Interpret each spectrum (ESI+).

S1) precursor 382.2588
strong (>30%): 67.055 [C5H7+] 70.066 81.034 [C5H5O+] 81.071 [C6H9+] 95.050 [C6H7O+] 109.101 [C8H13+] 133.101 [C10H13+] 163.112 [C11H15O+] 182.154 [C11H20NO+] 269.188 297.185 [C20H25O2+] 315.196 [C20H27O3+] 333.207 [C20H29O4+] 382.259 [precursor]
Interpretation: Tentative composition C21H36NO5+. Estimated probability 0.83. Energy setting: 27.5.

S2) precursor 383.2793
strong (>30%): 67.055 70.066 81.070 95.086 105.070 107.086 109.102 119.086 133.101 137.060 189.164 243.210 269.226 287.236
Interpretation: Small ions: 133.101 C10H13+, 119.086 C9H11+, 109.102 C8H13+, 107.086 C8H11+, 105.070 C8H9+, 81.070 C6H9+. No formula scored well. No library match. Energy setting: 27.5.

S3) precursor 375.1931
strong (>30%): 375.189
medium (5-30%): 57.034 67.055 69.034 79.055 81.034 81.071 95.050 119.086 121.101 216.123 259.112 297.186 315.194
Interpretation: Small ions: 121.101 C9H13+, 119.086 C9H11+, 95.050 C6H7O+, 81.034 C5H5O+, 79.055 C6H7+. No formula scored well. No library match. Energy setting: 27.5.

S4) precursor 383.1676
strong (>30%): 383.167 [precursor]
weak (<5%): 55.055 [C4H7+] 67.055 [C5H7+] 71.050 [C4H7O+] 81.070 [C6H9+] 85.029 [C4H5O2+] 93.071 [C7H9+] 95.086 [C7H11+] 99.044 [C5H7O2+] 105.070 [C8H9+] 127.039 [C6H7O3+] 161.060 [C10H9O2+] 221.115 [C11H18NaO3+] 339.177 [C16H28NaO6+]
Interpretation: Tentative composition C17H28NaO8+. Estimated probability 0.60. Energy setting: 27.5.

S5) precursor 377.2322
strong (>30%): 67.055 [C5H7+] 81.034 [C5H5O+] 95.050 [C6H7O+] 123.117 [C9H15+] 299.200 317.212 [C20H29O3+]
medium (5-30%): 57.034 [C3H5O+] 81.071 [C6H9+] 95.086 [C7H11+] 109.101 [C8H13+] 123.044 [C7H7O2+] 123.081 [C8H11O+] 189.164 [C14H21+] 205.160 [C14H21O+]
Interpretation: Likely formula C22H32O5 ([M+H]+, ion C22H33O5+). Estimated probability 0.85. Energy setting: 27.5.

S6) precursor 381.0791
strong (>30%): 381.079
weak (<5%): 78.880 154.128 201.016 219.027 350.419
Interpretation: Likely formula C15H18O10 ([M+Na]+, ion C15H18NaO10+). Energy setting: 27.5.

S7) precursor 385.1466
strong (>30%): 385.146 [precursor]
medium (5-30%): 203.052 [C6H12NaO6+] 205.083 [C10H14NaO3+]
weak (<5%): 70.913 110.071 165.091 204.056 206.087 367.135
Interpretation: [M+Na]+ of C16H26O9; probably CC1=C(COC2OC(CO)C(O)C(O)C2O)C(C(CO)C(=O)O)CC1 or a near isomer. Estimated probability 0.78. Energy setting: 27.5.
Structure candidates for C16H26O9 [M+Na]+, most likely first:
CC1=C(COC2OC(CO)C(O)C(O)C2O)C(C(CO)C(=O)O)CC1, p=78%
CC(O)(COC1OC(CO)C(O)C(O)C1O)C1=C(C(=O)O)CCCC1, p=4%
something else, p=18%

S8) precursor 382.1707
strong (>30%): 69.034 [C4H5O+] 81.034 [C5H5O+] 85.029 [C4H5O2+] 87.008 [C3H3O3+] 97.029 [C5H5O2+] 105.019 [C3H5O4+] 109.029 [C6H5O2+] 127.039 [C6H7O3+] 145.049 [C6H9O4+]
medium (5-30%): 99.044 [C5H7O2+] 159.029 [C6H7O5+] 161.060 [C10H9O2+] 231.049 243.102
Interpretation: Likely formula C15H24O10 ([M+NH4]+, ion C15H28NO10+). Estimated probability 0.89. Energy setting: 27.5.
Structure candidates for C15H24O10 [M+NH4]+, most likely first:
CCCCCC(=O)OC1OC(COC(=O)CC(=O)O)C(O)C(O)C1O (in silico), p=20%
something else, p=80%

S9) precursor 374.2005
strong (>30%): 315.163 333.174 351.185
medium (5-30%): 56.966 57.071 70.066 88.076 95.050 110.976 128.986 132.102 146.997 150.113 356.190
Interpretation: Mass differences fit H2O to 356.190. Small ions: 150.113 C6H16NO3+, 132.102 C6H14NO2+, 88.076 C4H10NO+. No formula scored well. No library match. Energy setting: 27.5.

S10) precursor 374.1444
strong (>30%): 85.029 [C4H5O2+] 91.055 [C7H7+] 105.019 [C3H5O4+] 127.039 [C6H7O3+]
medium (5-30%): 69.034 [C4H5O+] 81.034 [C5H5O+] 87.008 [C3H3O3+] 97.029 [C5H5O2+] 99.044 [C5H7O2+] 109.029 [C6H5O2+] 145.049 [C6H9O4+] 159.029 [C6H7O5+] 231.050 [C9H11O7+]
weak (<5%): 57.034 [C3H5O+]
Interpretation: Tentatively O=C(O)CC(=O)OCC1OC(OCc2ccccc2)C(O)C(O)C1O or a related isomer (C16H20O9, [M+NH4]+). Estimated probability 0.55. Energy setting: 27.5.
Structure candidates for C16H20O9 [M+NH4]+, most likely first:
O=C(O)CC(=O)OCC1OC(OCc2ccccc2)C(O)C(O)C1O, p=55%
something else, p=45%

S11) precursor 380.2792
strong (>30%): 72.082 105.070 [C8H9+] 285.221 [C20H29O+]
medium (5-30%): 69.071 [C5H9+] 81.071 [C6H9+] 93.070 [C7H9+] 95.086 [C7H11+] 107.086 [C8H11+] 119.086 [C9H11+] 131.086 [C10H11+] 145.101 [C11H13+] 159.116 [C12H15+] 173.132 [C13H17+] 229.159
Interpretation: Tentative composition C22H38NO4+. Estimated probability 0.87. Energy setting: 27.5.

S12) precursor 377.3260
strong (>30%): 57.071 [C4H9+] 71.086 [C5H11+] 85.102 [C6H13+] 89.060 133.086 195.123 [C8H19O5+]
medium (5-30%): 99.117 [C7H15+] 107.071 [C4H11O3+] 151.096 [C6H15O4+] 177.112 377.325 [precursor]
weak (<5%): 69.071 [C5H9+] 113.133 127.148
Interpretation: Tentatively 2-[2-[2-(2-tridecoxyethoxy)ethoxy]ethoxy]ethanol, CCCCCCCCCCCCCOCCOCCOCCOCCO or a related isomer (C21H44O5, [M+H]+). Estimated probability 0.58. Energy setting: 27.5.
Structure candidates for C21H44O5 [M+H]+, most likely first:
2-[2-[2-(2-tridecoxyethoxy)ethoxy]ethoxy]ethanol, CCCCCCCCCCCCCOCCOCCOCCOCCO, p=58%
something else, p=42%

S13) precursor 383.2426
strong (>30%): 71.050 [C4H7O+] 81.071 [C6H9+] 85.029 [C4H5O2+] 93.070 [C7H9+] 95.086 [C7H11+] 105.070 [C8H9+] 107.086 [C8H11+] 109.102 [C8H13+] 119.086 [C9H11+] 121.101 [C9H13+] 133.101 [C10H13+] 147.117 [C11H15+] 159.117 [C12H15+] 383.242 [precursor]
Interpretation: Likely formula C21H34O6 ([M+H]+, ion C21H35O6+). Estimated probability 0.77. Energy setting: 27.5.

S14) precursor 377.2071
strong (>30%): 230.154 [C15H20NO+] 359.196
medium (5-30%): 67.055 [C5H7+] 84.045 [C4H6NO+] 85.029 [C4H5O2+] 93.070 [C7H9+] 95.086 [C7H11+] 105.070 [C8H9+] 130.050 [C5H8NO3+] 148.076 [C9H10NO+] 213.128 [C15H17O+] 341.185 [C20H25N2O3+] 342.171 [C20H24NO4+] 360.199
Interpretation: Likely formula C20H28N2O5 ([M+H]+, ion C20H29N2O5+). Estimated probability 0.80. Energy setting: 27.5.

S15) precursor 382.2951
strong (>30%): 67.055 [C5H7+] 81.071 [C6H9+] 95.086 [C7H11+] 109.102 [C8H13+] 137.060 [C8H9O2+] 277.179
medium (5-30%): 70.066 93.070 [C7H9+] 105.070 [C8H9+] 107.086 [C8H11+] 119.086 [C9H11+] 147.117 [C11H15+] 231.174 269.226
Interpretation: Likely formula C22H36O4 ([M+NH4]+, ion C22H40NO4+). Estimated probability 0.84. Energy setting: 27.5.

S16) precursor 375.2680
strong (>30%): 55.055 [C4H7+] 79.055 [C6H7+] 81.070 [C6H9+] 91.055 [C7H7+] 93.070 [C7H9+] 95.050 [C6H7O+] 95.086 [C7H11+] 105.070 [C8H9+] 107.086 [C8H11+] 119.086 [C9H11+] 121.101 [C9H13+] 131.086 [C10H11+] 133.101 [C10H13+] 145.101 [C11H13+]
Interpretation: Tentative composition C27H35O+. Estimated probability 0.74. Energy setting: 27.5.
Structure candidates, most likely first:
3-hydroxy-10'-apo-alpha-carotenal, CC(C=CC=O)=CC=CC=C(C)C=CC=C(C)C=CC1C(C)=CC(O)CC1(C)C as [M+H-H2O]+, p=13%
CC(C=CC=O)=CC=CC=C(C)C=CC=C(C)C=CC1C(C)=CC=CC1(C)C as [M+H]+ (in silico), p=9%
something else, p=78%

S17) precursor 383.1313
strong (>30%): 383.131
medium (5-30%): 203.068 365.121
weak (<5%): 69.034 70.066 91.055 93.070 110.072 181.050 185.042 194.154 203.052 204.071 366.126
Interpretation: Mass differences fit H2O to 365.121, C6H12O6 to 203.068. Tentative formulas, best first: C14H19N6O7+ (score 0.78, explains 78%). The first would be C14H18N6O7 as [M+H]+. Assuming C14H19N6O7+: assigned ions: 365.121 C14H17N6O6+, 203.068 C8H7N6O+, 181.050 C9H9O4+, 110.072 C5H8N3+, 93.070 C7H9+, 91.055 C7H7+, 70.066 C4H8N+, 69.034 C4H5O+. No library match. Energy setting: 27.5.

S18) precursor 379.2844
strong (>30%): 135.080 [C9H11O+] 165.091 [C10H13O2+] 347.258 [C22H35O3+]
medium (5-30%): 67.055 [C5H7+] 69.071 [C5H9+] 81.071 [C6H9+] 91.055 [C7H7+] 93.070 [C7H9+] 95.086 [C7H11+] 107.086 [C8H11+] 109.065 [C7H9O+] 147.117 [C11H15+] 177.127 [C12H17O+] 379.285 [precursor]
Interpretation: Likely formula C23H38O4 ([M+H]+, ion C23H39O4+). Estimated probability 0.82. Energy setting: 27.5.

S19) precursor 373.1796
strong (>30%): 131.086 [C10H11+] 147.080 [C10H11O+] 192.093 [C15H12+•] 207.117 [C16H15+] 225.127 [C16H17O+] 345.185 [C24H25O2+]
medium (5-30%): 83.050 [C5H7O+] 91.055 [C7H7+] 121.065 [C8H9O+] 155.085 [C12H11+] 193.101 [C15H13+] 281.117 [C18H17O3+] 343.081 373.180 [precursor]
Interpretation: Tentative composition C25H25O3+. Estimated probability 0.71. Energy setting: 27.5.

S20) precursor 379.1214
strong (>30%): 379.121 [precursor]
medium (5-30%): 361.111 [C13H22NaO10+]
weak (<5%): 68.079 184.135 214.218 287.092 321.115 [C11H22NaO9+]
Interpretation: Tentative composition C13H24NaO11+. Estimated probability 0.52. Energy setting: 27.5.

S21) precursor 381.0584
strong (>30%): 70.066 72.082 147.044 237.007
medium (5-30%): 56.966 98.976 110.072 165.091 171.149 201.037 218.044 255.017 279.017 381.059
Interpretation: Small ions: 171.149 C9H19N2O+, 165.091 C10H13O2+, 110.072 C5H8N3+. No formula scored well. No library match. Energy setting: 27.5.

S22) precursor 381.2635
strong (>30%): 69.928 69.932 79.055 [C6H7+] 81.070 [C6H9+] 117.012 119.086 [C9H11+] 133.101 [C10H13+] 135.081 [C9H11O+] 135.116 [C10H15+] 159.081 [C11H11O+] 183.118 [C14H15+] 303.233 [C20H31O2+]
Interpretation: Tentative composition C22H37O5+. Estimated probability 0.81. Energy setting: 27.5.
Structure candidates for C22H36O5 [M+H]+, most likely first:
sclerophytin B, C=C1CCC(C(C)C)C2C1C1CC(C)(O)C(O)CCC(C)(OC(C)=O)C2O1, p=17%
C=C1CCC(C(C)C)C2C1C1CC(C)(O)C(OC(C)=O)CCC(C)(O)C2O1, p=14%
CC(=O)OC1(C)CCC(C(C)C)C2C3OC(CC4(C)OC3(C)CCC4O)C21, p=8%
CC(=O)OC1(C)CCC(O)C(C)(O)CC2OC1C1C(C(C)C)CC=C(C)C21, p=7%
CC(=O)OCC=C(CO)CCC1OC1(C)CCC=C(C)C(O)CC=C(C)C, p=4%
something else, p=50%

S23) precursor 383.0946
strong (>30%): 185.042 [C6H10NaO5+] 383.094 [precursor]
medium (5-30%): 221.042 [C9H10NaO5+]
weak (<5%): 186.046
Interpretation: [M+Na]+ of C15H20O10; probably Benzoic acid + 1O, 2MeO, O-Hex, COc1cc(C(=O)OC2OC(CO)C(O)C(O)C2O)cc(OC)c1O or a near isomer. Class: Tannins. Estimated probability 0.80. Energy setting: 27.5.
Structure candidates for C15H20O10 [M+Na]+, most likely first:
Benzoic acid + 1O, 2MeO, O-Hex, COc1cc(C(=O)OC2OC(CO)C(O)C(O)C2O)cc(OC)c1O, p=13%
Glucosyringic acid, COc1cc(C(=O)O)cc(OC)c1OC1OC(CO)C(O)C(O)C1O, p=4%
something else, p=83%

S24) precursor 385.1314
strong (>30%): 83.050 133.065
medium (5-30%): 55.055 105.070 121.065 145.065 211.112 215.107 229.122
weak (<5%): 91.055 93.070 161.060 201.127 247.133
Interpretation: Small ions: 121.065 C8H9O+, 105.070 C8H9+, 83.050 C5H7O+. Tentative formulas, best first: C18H25O7S+ (score 0.29, explains 84%); C21H22ClN2O3+ (score 0.11, explains 84%). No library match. Energy setting: 27.5.

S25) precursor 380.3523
strong (>30%): 380.352 [precursor]
medium (5-30%): 67.055 [C5H7+] 69.071 [C5H9+] 70.066 [C4H8N+] 81.071 [C6H9+] 86.061 [C4H8NO+] 87.045 [C4H7O2+] 95.086 [C7H11+] 98.060 [C5H8NO+] 138.091 [C8H12NO+]
weak (<5%): 55.055 [C4H7+] 57.071 [C4H9+] 69.034 [C4H5O+] 83.086 [C6H11+]
Interpretation: Likely formula C24H45NO2 ([M+H]+, ion C24H46NO2+). Estimated probability 0.83. Energy setting: 27.5.

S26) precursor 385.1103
strong (>30%): 385.110 [precursor]
weak (<5%): 185.042 [C6H10NaO5+] 203.053 [C6H12NaO6+] 205.047 [C9H10NaO4+] 223.058 [C9H12NaO5+] 285.093
Interpretation: Likely formula C15H22O10 ([M+Na]+, ion C15H22NaO10+). Estimated probability 0.87. Energy setting: 27.5.
Structure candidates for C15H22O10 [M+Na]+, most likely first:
O=C1OCCC2=C1COC(OC1OC(CO)C(O)C(O)C1O)C2CO, p=11%
OCC1=C(O)C(O)C2C=COC(OC3OC(CO)C(O)C(O)C3O)C12, p=7%
O=C(O)C1CC(O)C2C=COC(OC3OC(CO)C(O)C(O)C3O)C12 (in silico), p=7%
something else, p=75%

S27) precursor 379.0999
strong (>30%): 335.110 [C15H20NaO7+] 379.099 [precursor]
weak (<5%): 70.022 84.045 91.055 [C7H7+] 95.017 161.061 175.076 [C11H11O2+] 200.128 227.052 [C8H12NaO6+] 271.042 [C9H12NaO8+] 293.100 [C13H18NaO6+] 335.150 336.111
Interpretation: Tentatively O=C(O)CC(=O)OCC1OC(OCc2ccccc2)C(O)C(O)C1O or a related isomer (C16H20O9, [M+Na]+). Estimated probability 0.62. Energy setting: 27.5.
Structure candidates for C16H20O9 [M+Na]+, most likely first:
O=C(O)CC(=O)OCC1OC(OCc2ccccc2)C(O)C(O)C1O, p=62%
Cc1ccc(OC2OC(COC(=O)CC(=O)O)C(O)C(O)C2O)cc1 (in silico), p=3%
something else, p=35%

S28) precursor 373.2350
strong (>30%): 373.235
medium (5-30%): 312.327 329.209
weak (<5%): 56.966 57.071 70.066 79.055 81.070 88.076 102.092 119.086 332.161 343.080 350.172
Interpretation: Small ions: 119.086 C9H11+, 102.092 C5H12NO+, 88.076 C4H10NO+, 81.070 C6H9+, 79.055 C6H7+. No formula scored well. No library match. Energy setting: 27.5.

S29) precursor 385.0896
strong (>30%): 163.039 [C9H7O3+] 203.053 [C6H12NaO6+]
medium (5-30%): 65.046 69.034 [C4H5O+] 116.071 197.199 205.084 [C10H14NaO3+] 325.094 356.319 367.099
Interpretation: Tentative composition C18H18NaO8+. Estimated probability 0.75. Energy setting: 27.5.

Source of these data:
Study organism: Leonurus japonicus
Mass spectrometer: Q Exactive
Dataset: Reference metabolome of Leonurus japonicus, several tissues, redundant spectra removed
